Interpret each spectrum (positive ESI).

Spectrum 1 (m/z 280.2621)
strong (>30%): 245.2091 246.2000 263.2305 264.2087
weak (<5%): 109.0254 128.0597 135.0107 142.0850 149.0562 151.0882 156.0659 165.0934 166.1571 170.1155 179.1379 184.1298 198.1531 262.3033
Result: Ion formula C18H34NO+; adduct and structure open. This scan alone may not settle the call. Much of the strong signal is not assigned to this ion. Observed at 1327 s.

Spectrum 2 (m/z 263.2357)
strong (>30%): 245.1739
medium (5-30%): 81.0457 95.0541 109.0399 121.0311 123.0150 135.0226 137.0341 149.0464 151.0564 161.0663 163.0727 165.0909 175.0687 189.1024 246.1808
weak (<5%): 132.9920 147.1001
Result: Ion formula probably C18H31O+. This scan alone may not settle the call. Much of the strong signal is not assigned to this ion. Observed at 1328 s.

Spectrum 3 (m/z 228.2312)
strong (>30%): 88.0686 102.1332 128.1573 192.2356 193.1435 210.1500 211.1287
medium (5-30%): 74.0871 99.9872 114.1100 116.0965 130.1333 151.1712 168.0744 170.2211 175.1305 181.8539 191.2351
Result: Ion formula probably C14H30NO+. This scan alone may not settle the call. Much of the strong signal is not assigned to this ion. Observed at 1329 s.

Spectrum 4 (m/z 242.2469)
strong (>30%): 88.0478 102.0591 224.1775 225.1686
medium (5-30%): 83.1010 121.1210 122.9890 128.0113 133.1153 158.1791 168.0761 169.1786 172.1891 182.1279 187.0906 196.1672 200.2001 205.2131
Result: Ion formula probably C15H32NO+. This scan alone may not settle the call. Much of the strong signal is not assigned to this ion. Observed at 1331 s.

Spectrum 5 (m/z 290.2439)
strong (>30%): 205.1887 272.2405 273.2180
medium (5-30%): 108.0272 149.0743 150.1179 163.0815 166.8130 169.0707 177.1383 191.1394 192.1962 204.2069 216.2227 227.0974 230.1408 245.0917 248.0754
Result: Ion formula probably C17H33NNaO+. Another ion of the same compound would help confirm this. Much of the strong signal is not assigned to this ion. Observed at 1333 s.

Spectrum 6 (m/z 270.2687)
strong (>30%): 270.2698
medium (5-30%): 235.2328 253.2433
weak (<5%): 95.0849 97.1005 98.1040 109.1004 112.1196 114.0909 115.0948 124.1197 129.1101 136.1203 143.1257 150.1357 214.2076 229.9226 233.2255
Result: Precursor loses NH3 to 253.2433, H2O + NH3 to 235.2328. Observed at 1340 s.

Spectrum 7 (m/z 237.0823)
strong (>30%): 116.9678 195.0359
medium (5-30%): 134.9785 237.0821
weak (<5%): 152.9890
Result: Likely calcium adduct ion: CaC8H21O3S+. Observed at 1343 s.

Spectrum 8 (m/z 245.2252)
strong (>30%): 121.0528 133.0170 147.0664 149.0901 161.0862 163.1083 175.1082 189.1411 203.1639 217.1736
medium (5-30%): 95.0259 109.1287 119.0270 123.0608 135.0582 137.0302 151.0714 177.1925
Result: Ion formula probably C18H29+. Another ion of the same compound would help confirm this. Much of the strong signal is not assigned to this ion. Observed at 1346 s.

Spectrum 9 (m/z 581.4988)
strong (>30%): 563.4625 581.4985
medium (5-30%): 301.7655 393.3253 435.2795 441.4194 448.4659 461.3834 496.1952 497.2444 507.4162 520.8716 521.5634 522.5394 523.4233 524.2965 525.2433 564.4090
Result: Ion formula probably C36H66N2NaO2+. Another ion of the same compound would help confirm this. Observed at 1348 s.

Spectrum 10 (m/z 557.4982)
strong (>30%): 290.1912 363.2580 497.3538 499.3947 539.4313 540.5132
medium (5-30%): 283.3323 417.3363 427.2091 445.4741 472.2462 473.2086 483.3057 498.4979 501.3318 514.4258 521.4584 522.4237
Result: Ion formula probably C34H66N2NaO2+. Another ion of the same compound would help confirm this. Much of the strong signal is not assigned to this ion. Observed at 1352 s.

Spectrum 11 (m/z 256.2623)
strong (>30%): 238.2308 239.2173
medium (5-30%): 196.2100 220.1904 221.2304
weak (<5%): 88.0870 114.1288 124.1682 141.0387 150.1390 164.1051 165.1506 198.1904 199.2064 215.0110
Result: Ion formula probably C16H34NO+. Much of the strong signal is not assigned to this ion. Observed at 1355 s.

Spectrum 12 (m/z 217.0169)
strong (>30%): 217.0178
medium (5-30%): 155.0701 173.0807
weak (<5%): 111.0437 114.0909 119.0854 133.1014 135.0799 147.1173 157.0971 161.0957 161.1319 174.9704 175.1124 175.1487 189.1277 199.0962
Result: Precursor loses C3H6 to 174.9704. Observed at 1357 s.

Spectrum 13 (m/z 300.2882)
strong (>30%): 282.2789 [C18H36NO+ loss of H2O] 283.2627 [C18H35O2+ loss of NH3] 300.2894 [C18H38NO2+ (precursor)]
medium (5-30%): 95.0852 [C7H11+] 97.1009 [C7H13+] 109.1009 [C8H13+] 123.1166 [C9H15+] 254.2843 [C17H36N+ loss of CH2O2] 270.2789 [C17H36NO+ loss of CH2O]
weak (<5%): 137.1324 239.2368 [C16H31O+ loss of C2H7NO]
Result: Likely Palmitoylethanolamide, CCCCCCCCCCCCCCCC(=O)NCCO or a close isomer (C18H37NO2, [M+H]+). Observed at 1359 s.
Candidates for C18H37NO2 [M+H]+, with the chance of each: Palmitoylethanolamide, CCCCCCCCCCCCCCCC(=O)NCCO: 0.73; 2-aminoethyl hexadecanoate, CCCCCCCCCCCCCCCC(=O)OCCN: 0.04; none of these: 0.23

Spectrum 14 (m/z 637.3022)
strong (>30%): 525.1799 [C25H35O8P2+] 581.2429 [C29H43O8P2+ loss of C4H8]
medium (5-30%): 337.0240 393.0867 [C15H23O8P2+] 582.2467 637.3058 [C33H51O8P2+ (precursor)]
weak (<5%): 469.1175 [C21H27O8P2+] 526.1837
Result: Ion formula probably C33H51O8P2+. Another ion of the same compound would help confirm this. Observed at 1361 s.

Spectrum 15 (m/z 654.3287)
strong (>30%): 581.2422 [C29H43O8P2+ loss of C4H11N] 637.3043 [C33H51O8P2+ loss of NH3]
medium (5-30%): 369.1820 [C19H30O5P+] 393.0881 525.1787 [C25H35O8P2+] 542.2065 [C25H38NO8P2+] 598.2653 654.3323 [C33H54NO8P2+ (precursor)]
weak (<5%): 101.8833 115.8456 164.9255 194.2150 199.9734 228.1449 387.2098 469.1060 524.9197 623.6483
Result: Ion formula probably C33H54NO8P2+. Observed at 1363 s.
Candidates for C33H50O8P2 [M+NH4]+, with the chance of each: CC(C)(C)c1ccc(OP2(=O)OCC3(CO2)COP(=O)(Oc2ccc(C(C)(C)C)cc2C(C)(C)C)OC3)c(C(C)(C)C)c1: 0.33; none of these: 0.67

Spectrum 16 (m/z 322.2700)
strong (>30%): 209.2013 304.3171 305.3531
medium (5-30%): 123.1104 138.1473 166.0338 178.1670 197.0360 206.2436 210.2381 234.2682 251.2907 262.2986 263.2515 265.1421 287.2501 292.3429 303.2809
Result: Ion formula C18H37NNaO2+; adduct and structure open. Another ion of the same compound would help confirm this. Observed at 1366 s.

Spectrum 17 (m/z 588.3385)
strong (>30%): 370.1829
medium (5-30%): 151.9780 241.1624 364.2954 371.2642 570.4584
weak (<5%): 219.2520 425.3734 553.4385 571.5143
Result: Ion formula probably C33H47N3NaO5+. This scan alone may not settle the call. Observed at 1368 s.

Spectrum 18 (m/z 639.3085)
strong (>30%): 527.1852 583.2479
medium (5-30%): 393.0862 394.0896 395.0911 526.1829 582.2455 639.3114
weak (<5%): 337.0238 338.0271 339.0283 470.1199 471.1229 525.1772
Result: Precursor loses C4H8 to 583.2479. Formula candidates: C31H47N2O12+ (score 0.09, explains 67%). Observed at 1370 s.

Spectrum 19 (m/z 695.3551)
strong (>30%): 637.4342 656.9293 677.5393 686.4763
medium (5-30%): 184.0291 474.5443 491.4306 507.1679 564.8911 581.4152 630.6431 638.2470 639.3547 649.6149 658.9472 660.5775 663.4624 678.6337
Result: Ion formula probably C35H57N2O8P2+. Another ion of the same compound would help confirm this. Much of the strong signal is not assigned to this ion. Observed at 1370 s.

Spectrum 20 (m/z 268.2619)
strong (>30%): 233.2264 [C17H29+ loss of H2O + NH3] 251.2367 [C17H31O+ loss of NH3] 268.2632 [C17H34NO+ (precursor)]
medium (5-30%): 95.0852 [C7H11+] 97.1009 [C7H13+] 100.0754 [C5H10NO+] 109.1010 [C8H13+] 111.0803 [C7H11O+] 111.1166 [C8H15+] 114.0912 [C6H12NO+] 121.1011 [C9H13+] 125.0960 [C8H13O+] 128.1069 [C7H14NO+] 135.1168 [C10H15+] 142.1226 [C8H16NO+] 149.1325 163.1481 177.1636
Result: Tentatively the lipid FA 17:1 amide (C17H33NO, [M+H]+). Observed at 1378 s.

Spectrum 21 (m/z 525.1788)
strong (>30%): 469.1179 [C21H27O8P2+ loss of C4H8] 525.1800 [C25H35O8P2+ (precursor)]
medium (5-30%): 239.0472 [C11H12O4P+] 337.0245 [C11H15O8P2+] 470.1216
weak (<5%): 141.0702 227.0472 240.0505 283.1098 295.1100 393.0873 413.0557 [C17H19O8P2+]
Result: Ion C25H35O8P2+, likely [M+H]+ of C25H34O8P2; structure open. Observed at 1382 s.
Candidates for C25H34O8P2 [M+H]+, with the chance of each: CC(C)(C)c1ccc(OP2(=O)OCC3(CO2)COP(=O)(Oc2ccc(C(C)(C)C)cc2)OC3)cc1 (in silico): 0.12; CC(C)(C)c1ccccc1OP1(=O)OCC2(CO1)COP(=O)(Oc1ccccc1C(C)(C)C)OC2 (in silico): 0.05; none of these: 0.83

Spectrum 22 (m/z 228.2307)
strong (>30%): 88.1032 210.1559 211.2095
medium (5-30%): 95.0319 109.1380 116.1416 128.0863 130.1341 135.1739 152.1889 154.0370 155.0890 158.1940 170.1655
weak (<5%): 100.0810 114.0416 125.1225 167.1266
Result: Ion formula probably C14H30NO+. This scan alone may not settle the call. Much of the strong signal is not assigned to this ion. Observed at 1391 s.

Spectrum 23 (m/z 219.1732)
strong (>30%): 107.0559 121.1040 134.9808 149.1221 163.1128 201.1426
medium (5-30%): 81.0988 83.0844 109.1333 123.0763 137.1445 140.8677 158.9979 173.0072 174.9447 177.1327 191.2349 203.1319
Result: Ion formula probably C15H23O+. Much of the strong signal is not assigned to this ion. Observed at 1394 s.

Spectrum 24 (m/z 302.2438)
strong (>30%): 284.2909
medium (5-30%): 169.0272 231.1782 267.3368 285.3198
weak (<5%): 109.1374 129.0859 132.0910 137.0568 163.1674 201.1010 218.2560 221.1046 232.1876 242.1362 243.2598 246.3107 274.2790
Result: Ion formula C18H33NNaO+; adduct and structure open. Another ion of the same compound would help confirm this. Much of the strong signal is not assigned to this ion. Observed at 1396 s.

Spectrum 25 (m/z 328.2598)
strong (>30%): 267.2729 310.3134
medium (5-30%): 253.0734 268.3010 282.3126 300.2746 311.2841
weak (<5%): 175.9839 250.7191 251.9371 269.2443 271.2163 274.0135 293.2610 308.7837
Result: Ion formula C20H35NNaO+; adduct and structure open. Another ion of the same compound would help confirm this. Much of the strong signal is not assigned to this ion. Observed at 1408 s.

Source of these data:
Source: Homo sapiens
MS platform: LTQ Orbitrap Velos
Preparation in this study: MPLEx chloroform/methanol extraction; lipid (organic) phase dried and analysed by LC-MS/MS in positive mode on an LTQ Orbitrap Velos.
Method: lipidomics, positive mode
Treatment: icMERS-CoV infection
Material: Calu-3 2B4 cells
Time: 12 hours
Dataset: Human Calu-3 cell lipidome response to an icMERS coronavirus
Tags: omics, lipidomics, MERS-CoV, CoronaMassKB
